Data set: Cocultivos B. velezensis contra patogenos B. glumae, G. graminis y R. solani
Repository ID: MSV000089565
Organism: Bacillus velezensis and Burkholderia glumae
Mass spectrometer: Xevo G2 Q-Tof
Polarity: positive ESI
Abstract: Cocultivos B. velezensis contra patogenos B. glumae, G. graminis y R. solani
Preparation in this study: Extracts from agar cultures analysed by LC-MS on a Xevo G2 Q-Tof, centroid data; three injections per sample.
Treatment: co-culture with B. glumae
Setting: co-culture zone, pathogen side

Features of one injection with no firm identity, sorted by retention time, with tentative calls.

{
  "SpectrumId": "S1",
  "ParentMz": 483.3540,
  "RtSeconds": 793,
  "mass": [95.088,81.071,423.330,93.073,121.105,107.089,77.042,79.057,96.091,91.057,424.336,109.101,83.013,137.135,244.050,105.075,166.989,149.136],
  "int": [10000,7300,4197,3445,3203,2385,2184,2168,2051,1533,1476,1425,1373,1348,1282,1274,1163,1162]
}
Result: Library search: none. Formula: undetermined. Precursor loses C2H4O2 to 423.330. By mass alone: 83.013 C4H3O2+.

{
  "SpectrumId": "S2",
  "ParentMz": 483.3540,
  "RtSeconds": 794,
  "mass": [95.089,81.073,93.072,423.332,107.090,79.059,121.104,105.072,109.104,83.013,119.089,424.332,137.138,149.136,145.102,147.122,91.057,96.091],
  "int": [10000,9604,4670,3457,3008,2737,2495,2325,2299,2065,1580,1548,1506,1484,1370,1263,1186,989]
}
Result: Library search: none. Formula: undetermined. Precursor loses C2H4O2 to 423.332. By mass alone: 145.102 C11H13+, 83.013 C4H3O2+.

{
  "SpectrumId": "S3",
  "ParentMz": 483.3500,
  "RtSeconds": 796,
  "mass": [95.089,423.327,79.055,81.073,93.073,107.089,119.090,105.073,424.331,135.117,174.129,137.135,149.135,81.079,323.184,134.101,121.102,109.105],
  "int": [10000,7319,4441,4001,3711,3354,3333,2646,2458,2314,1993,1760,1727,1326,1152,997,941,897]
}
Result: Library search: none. Formula: undetermined. Precursor loses C2H4O2 to 423.327. By mass alone: 174.129 C12H16N+, 135.117 C10H15+, 121.102 C9H13+, 79.055 C6H7+.

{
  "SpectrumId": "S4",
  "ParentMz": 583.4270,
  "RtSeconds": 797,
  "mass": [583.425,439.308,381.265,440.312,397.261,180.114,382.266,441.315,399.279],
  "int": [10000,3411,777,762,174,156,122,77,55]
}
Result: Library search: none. Candidate ion formulas, none certain: C34H55N4O4+, score 0.12.

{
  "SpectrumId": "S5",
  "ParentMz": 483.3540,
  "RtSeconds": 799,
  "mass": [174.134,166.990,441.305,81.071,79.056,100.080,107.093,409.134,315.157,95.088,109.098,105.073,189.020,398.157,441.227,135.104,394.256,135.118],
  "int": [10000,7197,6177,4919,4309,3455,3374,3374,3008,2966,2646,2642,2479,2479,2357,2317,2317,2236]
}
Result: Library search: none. Formula: undetermined. Precursor loses C3H6 to 441.305. By mass alone: 135.118 C10H15+.

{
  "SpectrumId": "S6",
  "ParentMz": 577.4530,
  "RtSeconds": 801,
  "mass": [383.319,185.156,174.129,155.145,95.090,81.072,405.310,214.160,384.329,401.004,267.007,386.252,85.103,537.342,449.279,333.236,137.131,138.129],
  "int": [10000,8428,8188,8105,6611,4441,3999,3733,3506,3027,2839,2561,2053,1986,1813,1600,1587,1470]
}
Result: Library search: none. Formula: undetermined. By mass alone: 174.129 C12H16N+, 138.129 C9H16N+.

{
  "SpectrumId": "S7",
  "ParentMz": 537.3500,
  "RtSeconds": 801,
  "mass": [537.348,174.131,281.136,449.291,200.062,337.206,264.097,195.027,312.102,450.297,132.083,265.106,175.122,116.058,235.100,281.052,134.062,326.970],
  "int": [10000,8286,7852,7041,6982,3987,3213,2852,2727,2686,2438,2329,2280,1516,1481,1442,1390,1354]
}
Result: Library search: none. Formula: undetermined.

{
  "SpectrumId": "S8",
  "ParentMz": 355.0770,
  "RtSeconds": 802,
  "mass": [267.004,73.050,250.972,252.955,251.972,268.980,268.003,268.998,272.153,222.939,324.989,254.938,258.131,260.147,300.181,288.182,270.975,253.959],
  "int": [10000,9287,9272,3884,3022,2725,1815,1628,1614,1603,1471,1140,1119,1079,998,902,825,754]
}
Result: Reads as inorganic or metal-containing ion. Confidence 0.80.

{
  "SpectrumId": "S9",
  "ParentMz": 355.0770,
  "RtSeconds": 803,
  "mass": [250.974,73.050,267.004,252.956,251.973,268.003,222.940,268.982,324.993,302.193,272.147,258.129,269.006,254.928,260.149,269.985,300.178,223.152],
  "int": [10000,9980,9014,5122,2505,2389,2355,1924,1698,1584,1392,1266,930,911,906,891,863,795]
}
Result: Reads as inorganic or metal-containing ion. Confidence 0.80.

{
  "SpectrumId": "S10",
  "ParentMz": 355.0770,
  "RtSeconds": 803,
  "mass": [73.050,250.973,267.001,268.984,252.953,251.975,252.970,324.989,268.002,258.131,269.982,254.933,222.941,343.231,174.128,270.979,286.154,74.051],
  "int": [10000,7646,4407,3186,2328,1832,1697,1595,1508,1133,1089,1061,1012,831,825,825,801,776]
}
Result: Reads as inorganic or metal-containing ion. Confidence 0.80.

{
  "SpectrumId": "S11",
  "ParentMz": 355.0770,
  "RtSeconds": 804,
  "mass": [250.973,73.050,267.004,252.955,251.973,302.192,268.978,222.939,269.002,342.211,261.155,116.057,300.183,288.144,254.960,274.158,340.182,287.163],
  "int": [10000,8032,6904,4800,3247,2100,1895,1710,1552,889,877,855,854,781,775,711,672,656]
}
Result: Reads as inorganic or metal-containing ion. Confidence 0.80.

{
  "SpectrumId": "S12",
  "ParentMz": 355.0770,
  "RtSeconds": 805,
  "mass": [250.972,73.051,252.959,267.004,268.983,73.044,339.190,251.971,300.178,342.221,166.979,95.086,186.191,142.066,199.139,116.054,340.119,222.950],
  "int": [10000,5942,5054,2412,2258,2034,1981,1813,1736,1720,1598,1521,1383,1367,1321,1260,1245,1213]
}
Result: Reads as inorganic or metal-containing ion. A better scan would help confirm this. Confidence 0.78.

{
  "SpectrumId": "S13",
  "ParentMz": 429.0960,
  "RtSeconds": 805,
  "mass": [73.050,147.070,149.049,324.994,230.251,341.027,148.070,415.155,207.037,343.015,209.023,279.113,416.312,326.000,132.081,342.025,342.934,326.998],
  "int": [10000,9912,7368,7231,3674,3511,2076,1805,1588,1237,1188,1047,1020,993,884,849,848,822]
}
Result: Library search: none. Formula: undetermined.

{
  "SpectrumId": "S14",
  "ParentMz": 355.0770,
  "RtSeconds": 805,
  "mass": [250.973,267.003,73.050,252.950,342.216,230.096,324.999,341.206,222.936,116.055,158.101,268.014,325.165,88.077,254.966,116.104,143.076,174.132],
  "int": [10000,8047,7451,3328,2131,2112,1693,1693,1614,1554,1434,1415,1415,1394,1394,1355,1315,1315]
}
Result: Reads as inorganic or metal-containing ion. A better scan would help confirm this. Confidence 0.78.

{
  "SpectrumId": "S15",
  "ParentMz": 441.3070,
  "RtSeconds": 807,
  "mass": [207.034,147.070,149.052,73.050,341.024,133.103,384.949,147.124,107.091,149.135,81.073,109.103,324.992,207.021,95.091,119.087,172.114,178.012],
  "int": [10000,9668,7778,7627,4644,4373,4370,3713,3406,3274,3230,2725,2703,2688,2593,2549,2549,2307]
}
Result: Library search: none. Formula: undetermined. By mass alone: 172.114 C12H14N+, 147.124 C5H15N4O+, 119.087 C9H11+.

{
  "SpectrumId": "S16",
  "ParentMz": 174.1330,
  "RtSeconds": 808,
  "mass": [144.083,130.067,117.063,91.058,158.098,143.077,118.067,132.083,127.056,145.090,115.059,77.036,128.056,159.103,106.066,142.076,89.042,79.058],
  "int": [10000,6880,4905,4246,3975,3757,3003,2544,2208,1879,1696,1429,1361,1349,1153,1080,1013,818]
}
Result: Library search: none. Formula: undetermined. Precursor loses C3H9N to 115.059.

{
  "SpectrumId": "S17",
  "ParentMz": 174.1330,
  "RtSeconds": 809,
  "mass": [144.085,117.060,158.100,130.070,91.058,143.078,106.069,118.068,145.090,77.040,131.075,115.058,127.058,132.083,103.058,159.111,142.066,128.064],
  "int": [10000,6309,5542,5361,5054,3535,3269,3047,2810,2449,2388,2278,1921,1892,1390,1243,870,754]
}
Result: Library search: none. Formula: undetermined. Precursor loses C3H9N to 115.058, C5H8 to 106.069.

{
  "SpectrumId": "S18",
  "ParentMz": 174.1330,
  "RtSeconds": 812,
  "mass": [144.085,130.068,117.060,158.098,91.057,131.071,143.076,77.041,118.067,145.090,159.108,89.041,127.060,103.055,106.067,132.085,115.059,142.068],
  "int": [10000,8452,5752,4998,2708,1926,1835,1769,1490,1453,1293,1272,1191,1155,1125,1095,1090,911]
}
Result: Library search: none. Formula: undetermined. Precursor loses C3H6 to 132.085, C3H9N to 115.059.

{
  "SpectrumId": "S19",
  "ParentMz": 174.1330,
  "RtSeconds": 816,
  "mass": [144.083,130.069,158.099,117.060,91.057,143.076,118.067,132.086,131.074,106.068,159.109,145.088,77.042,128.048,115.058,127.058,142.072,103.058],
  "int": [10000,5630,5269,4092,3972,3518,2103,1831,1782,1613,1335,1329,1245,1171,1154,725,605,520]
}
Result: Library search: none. Formula: undetermined. Precursor loses C3H6 to 132.086, C3H9N to 115.058.

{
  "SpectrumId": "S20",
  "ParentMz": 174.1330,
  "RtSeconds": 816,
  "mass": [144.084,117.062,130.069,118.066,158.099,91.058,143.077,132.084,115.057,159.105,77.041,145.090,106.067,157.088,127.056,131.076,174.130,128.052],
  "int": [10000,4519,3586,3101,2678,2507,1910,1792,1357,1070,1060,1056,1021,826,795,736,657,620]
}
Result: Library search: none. Formula: undetermined. Precursor loses C3H6 to 132.084.

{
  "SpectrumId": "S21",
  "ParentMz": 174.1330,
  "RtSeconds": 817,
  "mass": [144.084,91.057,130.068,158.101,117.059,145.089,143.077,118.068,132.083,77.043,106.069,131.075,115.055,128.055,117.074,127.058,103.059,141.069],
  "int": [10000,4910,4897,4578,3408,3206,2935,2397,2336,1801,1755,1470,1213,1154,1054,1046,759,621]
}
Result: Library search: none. Formula: undetermined. Precursor loses C5H8 to 106.069.

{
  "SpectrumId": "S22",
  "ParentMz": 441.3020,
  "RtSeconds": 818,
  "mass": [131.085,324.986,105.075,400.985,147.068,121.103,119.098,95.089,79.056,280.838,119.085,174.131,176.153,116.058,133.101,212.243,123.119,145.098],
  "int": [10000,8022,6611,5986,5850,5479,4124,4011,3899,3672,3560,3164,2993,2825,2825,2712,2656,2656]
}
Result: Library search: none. Formula: undetermined. By mass alone: 147.068 C7H7N4+, 145.098 C6H13N2O2+, 121.103 C9H13+.

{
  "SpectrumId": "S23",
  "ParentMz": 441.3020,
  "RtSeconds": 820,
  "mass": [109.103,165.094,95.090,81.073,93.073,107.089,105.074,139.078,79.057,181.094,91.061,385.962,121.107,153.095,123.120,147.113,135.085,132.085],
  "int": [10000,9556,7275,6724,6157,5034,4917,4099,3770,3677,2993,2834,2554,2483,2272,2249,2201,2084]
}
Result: Tentative composition C26H42NaO4+. Much of the strong signal is not assigned to this ion.

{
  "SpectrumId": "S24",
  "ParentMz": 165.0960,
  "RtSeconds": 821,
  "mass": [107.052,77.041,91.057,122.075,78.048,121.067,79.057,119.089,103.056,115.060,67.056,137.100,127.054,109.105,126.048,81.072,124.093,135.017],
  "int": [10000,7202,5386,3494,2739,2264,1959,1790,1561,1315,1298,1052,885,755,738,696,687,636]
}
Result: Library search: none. Formula: undetermined. Precursor loses CO to 137.100.

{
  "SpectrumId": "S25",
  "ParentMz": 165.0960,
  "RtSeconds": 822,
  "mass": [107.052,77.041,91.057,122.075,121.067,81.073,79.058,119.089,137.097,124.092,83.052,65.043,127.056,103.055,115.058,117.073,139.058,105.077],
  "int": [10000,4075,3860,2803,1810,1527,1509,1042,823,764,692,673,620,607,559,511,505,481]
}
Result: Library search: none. Formula: undetermined.
